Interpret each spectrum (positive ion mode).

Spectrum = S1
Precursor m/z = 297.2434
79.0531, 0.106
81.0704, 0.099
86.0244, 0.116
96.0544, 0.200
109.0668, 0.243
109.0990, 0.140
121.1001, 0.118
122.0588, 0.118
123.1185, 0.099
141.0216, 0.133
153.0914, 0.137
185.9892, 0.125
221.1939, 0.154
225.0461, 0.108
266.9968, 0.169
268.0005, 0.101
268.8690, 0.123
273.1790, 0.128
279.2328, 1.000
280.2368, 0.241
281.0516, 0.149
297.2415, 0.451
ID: Mass differences fit H2O to 279.2328. Tentative composition C18H33O3+. Much of the strong signal is not assigned to this ion. Eluted at 514 s.

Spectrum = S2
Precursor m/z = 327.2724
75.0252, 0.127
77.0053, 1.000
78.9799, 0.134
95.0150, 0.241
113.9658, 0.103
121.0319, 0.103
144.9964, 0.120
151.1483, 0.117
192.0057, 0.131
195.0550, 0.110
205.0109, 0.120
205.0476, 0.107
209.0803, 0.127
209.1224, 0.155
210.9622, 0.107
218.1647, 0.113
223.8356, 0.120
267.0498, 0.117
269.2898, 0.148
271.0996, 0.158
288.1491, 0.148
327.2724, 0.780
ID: Fragments with one fitting formula: 151.1483 C11H19+. No confident formula. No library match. Eluted at 499 s.

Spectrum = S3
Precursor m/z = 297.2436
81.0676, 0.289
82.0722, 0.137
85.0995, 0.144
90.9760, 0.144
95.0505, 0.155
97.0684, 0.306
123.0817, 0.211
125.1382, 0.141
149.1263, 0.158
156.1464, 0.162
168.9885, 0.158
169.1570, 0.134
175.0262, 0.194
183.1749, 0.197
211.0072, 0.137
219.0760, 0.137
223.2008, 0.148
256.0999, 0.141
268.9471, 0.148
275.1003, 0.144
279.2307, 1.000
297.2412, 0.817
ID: Tentative composition C18H33O3+. Much of the strong signal is not assigned to this ion. Eluted at 513 s.

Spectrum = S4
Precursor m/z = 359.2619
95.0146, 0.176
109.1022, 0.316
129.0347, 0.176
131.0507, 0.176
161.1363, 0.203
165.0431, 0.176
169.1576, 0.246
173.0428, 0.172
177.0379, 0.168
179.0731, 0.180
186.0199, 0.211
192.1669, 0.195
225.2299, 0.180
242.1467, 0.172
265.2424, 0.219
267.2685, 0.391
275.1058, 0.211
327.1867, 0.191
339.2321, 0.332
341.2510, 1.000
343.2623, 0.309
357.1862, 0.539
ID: Mass differences fit H2O to 341.2510. No confident formula. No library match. Eluted at 492 s.

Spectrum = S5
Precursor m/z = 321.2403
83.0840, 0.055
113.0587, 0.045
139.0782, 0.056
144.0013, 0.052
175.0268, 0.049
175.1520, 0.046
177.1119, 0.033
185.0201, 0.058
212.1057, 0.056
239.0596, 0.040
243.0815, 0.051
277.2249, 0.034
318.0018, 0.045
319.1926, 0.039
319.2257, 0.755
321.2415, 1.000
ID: The ion is C18H34NaO3+. This ion alone may not settle the call. Eluted at 502 s.

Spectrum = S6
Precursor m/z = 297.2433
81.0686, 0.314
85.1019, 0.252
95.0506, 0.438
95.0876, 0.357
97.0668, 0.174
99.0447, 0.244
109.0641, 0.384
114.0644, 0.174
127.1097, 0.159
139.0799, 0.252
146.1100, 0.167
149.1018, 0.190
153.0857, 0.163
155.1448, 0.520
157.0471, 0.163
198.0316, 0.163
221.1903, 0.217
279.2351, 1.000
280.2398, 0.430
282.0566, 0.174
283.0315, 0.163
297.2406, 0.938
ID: Tentative composition C18H33O3+. Much of the strong signal is not assigned to this ion. Eluted at 516 s.

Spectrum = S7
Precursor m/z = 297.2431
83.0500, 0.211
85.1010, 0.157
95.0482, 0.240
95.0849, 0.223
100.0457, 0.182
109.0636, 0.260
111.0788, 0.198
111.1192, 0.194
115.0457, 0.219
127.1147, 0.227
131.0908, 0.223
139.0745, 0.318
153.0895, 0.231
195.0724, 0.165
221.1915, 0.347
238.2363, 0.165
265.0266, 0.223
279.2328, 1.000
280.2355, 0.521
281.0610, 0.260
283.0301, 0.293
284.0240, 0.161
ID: Mass differences fit H2O to 279.2328. Fragments with one fitting formula: 95.0849 C7H11+, 85.1010 C6H13+, 83.0500 C5H7O+. No confident formula. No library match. Eluted at 515 s.

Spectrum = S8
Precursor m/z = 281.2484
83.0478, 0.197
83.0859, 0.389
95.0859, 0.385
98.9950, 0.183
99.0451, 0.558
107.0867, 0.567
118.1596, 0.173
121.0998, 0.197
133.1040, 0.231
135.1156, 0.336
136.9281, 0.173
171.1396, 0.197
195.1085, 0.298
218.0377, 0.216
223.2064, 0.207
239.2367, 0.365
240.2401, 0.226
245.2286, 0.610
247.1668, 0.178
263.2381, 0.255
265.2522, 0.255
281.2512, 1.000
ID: Mass differences fit H2O to 263.2381, C2H2O to 239.2367. Fragments with one fitting formula: 95.0859 C7H11+, 83.0859 C6H11+. No confident formula. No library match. Eluted at 511 s.

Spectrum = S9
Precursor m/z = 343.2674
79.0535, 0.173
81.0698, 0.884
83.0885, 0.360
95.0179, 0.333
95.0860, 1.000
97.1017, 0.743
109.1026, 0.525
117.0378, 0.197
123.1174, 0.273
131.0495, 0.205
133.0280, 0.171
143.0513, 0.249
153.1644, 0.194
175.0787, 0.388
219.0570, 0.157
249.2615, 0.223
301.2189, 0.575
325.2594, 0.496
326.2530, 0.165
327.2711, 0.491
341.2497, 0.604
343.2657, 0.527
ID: Fragments with one fitting formula: 153.1644 C11H21+, 123.1174 C9H15+, 97.1017 C7H13+, 95.0860 C7H11+, 81.0698 C6H9+, 79.0535 C6H7+. Candidate ion formulas, none certain: C20H39O2S+ 0.35. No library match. Eluted at 507 s.

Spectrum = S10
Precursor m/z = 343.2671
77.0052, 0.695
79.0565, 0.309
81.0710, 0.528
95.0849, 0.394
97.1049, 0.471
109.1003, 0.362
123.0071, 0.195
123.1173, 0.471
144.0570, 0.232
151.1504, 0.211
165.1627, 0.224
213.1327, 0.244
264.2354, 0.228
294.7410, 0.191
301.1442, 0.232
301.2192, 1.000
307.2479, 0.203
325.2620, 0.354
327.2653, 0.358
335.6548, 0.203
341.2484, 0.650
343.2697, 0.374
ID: Mass differences fit C3H6 to 301.2192. Fragments with one fitting formula: 123.1173 C9H15+, 109.1003 C8H13+, 95.0849 C7H11+. No confident formula. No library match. Eluted at 510 s.

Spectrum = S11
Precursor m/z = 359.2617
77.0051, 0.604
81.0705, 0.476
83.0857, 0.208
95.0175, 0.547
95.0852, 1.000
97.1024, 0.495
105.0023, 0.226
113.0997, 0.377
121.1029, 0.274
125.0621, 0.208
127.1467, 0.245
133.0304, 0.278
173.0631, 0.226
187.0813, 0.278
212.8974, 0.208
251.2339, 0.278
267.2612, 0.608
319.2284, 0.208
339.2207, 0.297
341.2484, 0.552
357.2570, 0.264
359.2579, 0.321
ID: Tentative composition C20H39O3S+. Eluted at 507 s.

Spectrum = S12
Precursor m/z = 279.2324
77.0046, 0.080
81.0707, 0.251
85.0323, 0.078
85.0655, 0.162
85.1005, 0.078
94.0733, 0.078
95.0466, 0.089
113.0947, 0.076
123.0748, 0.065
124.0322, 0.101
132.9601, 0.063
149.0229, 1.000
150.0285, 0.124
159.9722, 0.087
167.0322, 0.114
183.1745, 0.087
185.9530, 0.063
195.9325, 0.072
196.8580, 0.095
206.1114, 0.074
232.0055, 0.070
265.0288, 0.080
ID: Tentative composition C18H31O2+. Much of the strong signal is not assigned to this ion. Eluted at 515 s.

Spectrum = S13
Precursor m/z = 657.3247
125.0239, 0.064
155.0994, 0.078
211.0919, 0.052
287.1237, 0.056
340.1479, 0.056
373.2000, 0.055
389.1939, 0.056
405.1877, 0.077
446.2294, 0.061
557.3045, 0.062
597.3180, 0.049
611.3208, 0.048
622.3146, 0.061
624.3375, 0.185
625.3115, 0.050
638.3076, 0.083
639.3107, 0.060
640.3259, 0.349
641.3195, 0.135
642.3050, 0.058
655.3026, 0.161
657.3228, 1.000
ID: Mass differences fit CH2O2 to 611.3208. Fragments with one fitting formula: 125.0239 C6H5O3+. No confident formula. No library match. Eluted at 517 s.

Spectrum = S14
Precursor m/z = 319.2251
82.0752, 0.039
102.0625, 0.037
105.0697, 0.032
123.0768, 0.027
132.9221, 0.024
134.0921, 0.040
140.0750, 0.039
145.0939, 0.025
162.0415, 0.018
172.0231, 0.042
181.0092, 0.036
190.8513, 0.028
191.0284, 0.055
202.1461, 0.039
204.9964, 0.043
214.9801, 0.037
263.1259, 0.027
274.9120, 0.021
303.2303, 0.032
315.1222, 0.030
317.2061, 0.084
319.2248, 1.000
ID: The ion is C18H32NaO3+. This ion alone may not settle the call. Eluted at 498 s.

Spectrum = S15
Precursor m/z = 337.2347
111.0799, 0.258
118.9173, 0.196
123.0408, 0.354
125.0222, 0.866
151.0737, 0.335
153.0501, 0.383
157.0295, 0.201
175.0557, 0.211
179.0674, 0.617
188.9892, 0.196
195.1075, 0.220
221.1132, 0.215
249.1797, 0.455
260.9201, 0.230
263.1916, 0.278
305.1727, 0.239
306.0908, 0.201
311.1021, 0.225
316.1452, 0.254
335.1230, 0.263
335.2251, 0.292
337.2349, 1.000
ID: Tentative composition C18H34NaO4+. This ion alone may not settle the call. Much of the strong signal is not assigned to this ion. Eluted at 513 s.

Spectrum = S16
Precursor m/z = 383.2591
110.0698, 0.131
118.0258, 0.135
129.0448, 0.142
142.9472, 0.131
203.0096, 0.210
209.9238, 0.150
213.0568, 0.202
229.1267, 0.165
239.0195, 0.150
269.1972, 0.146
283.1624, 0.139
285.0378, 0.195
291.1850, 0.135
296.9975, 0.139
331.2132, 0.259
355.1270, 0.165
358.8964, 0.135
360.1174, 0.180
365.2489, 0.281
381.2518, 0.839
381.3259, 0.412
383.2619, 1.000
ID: Mass differences fit H2O to 365.2489. Fragments with one fitting formula: 129.0448 C8H5N2+. No confident formula. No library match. Eluted at 505 s.

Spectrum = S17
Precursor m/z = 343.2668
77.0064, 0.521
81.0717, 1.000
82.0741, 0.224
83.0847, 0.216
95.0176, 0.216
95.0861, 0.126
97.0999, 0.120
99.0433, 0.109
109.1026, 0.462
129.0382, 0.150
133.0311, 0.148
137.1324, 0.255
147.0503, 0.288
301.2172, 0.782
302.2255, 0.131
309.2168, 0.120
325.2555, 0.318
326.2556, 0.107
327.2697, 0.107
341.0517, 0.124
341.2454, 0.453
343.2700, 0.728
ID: Mass differences fit H2O to 325.2555. Fragments with one fitting formula: 137.1324 C10H17+, 95.0861 C7H11+, 83.0847 C6H11+. No confident formula. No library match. Eluted at 508 s.

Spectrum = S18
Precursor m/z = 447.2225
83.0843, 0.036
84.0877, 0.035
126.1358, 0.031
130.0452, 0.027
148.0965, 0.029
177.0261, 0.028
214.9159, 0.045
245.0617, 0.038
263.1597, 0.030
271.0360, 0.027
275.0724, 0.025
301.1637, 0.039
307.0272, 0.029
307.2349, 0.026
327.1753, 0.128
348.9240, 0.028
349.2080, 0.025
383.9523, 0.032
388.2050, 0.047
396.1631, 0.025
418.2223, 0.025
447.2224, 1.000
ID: Mass differences fit C6H10O4 to 301.1637. Fragments with one fitting formula: 148.0965 C6H14NO3+. No confident formula. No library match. Eluted at 499 s.

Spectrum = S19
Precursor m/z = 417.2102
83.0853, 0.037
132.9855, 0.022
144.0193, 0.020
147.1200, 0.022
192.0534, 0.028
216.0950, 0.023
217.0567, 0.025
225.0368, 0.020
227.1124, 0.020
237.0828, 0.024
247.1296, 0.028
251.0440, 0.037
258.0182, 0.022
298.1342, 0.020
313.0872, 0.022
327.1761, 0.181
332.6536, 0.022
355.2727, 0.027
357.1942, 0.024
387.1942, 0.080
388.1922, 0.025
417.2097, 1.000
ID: Fragments with one fitting formula: 83.0853 C6H11+. No confident formula. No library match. Eluted at 497 s.

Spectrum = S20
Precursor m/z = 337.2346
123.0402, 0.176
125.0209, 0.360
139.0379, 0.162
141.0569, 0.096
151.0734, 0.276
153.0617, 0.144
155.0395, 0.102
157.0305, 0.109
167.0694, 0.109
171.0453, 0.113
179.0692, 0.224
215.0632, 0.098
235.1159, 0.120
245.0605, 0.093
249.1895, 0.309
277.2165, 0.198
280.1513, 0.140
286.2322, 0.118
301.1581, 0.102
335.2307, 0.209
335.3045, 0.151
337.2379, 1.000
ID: No confident formula. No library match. Eluted at 514 s.

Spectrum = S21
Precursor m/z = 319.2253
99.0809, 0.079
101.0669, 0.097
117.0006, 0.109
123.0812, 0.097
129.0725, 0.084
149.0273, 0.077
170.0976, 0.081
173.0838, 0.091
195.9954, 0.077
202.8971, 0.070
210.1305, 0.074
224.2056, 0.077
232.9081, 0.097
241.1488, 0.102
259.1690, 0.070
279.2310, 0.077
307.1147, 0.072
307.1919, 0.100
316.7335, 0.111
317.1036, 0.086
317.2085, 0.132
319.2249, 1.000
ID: Tentative composition C20H31O3+. This scan alone may not settle the call. Eluted at 496 s.

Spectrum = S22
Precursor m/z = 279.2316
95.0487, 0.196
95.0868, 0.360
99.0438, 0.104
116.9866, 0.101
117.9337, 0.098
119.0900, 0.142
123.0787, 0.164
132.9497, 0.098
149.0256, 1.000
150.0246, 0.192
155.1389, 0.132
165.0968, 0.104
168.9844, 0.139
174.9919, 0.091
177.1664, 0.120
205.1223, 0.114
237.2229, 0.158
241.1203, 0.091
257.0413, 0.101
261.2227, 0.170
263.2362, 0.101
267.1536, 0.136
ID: Tentative composition C18H31O2+. Much of the strong signal is not assigned to this ion. Eluted at 514 s.

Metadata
Mass spectrometer: maXis 4G
Sample metadata: run type: blank
Project: Nobel twin study blood plasma
Tags: blood, serum, twins, NAFLD, Cirrhosis
